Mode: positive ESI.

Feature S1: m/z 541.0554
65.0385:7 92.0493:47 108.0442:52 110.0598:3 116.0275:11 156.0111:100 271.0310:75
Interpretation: The ion at 271.0310 would be the monomer if this is a proton-bound dimer. Low-mass fragments fit 108.0442 C6H6NO+, 92.0493 C6H6N+, 65.0385 C5H5+. RT = 3.9 min

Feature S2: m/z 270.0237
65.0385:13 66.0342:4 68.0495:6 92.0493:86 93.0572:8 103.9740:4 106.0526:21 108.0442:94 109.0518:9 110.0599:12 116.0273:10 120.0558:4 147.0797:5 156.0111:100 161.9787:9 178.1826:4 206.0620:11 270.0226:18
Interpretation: Low-mass fragments fit 108.0442 C6H6NO+, 68.0495 C4H6N+, 65.0385 C5H5+. RT = 4.0 min

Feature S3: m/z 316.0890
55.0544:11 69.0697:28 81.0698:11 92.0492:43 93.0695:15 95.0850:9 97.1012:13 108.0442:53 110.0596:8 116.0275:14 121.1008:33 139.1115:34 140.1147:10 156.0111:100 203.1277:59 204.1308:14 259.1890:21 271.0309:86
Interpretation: Mass differences fit C2H7N to 271.0309. Low-mass fragments fit 108.0442 C6H6NO+, 97.1012 C7H13+, 93.0695 C7H9+, 92.0492 C6H6N+, 69.0697 C5H9+. RT = 4.0 min

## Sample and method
Acquired on: Q Exactive
Run type: pooled QC
Project: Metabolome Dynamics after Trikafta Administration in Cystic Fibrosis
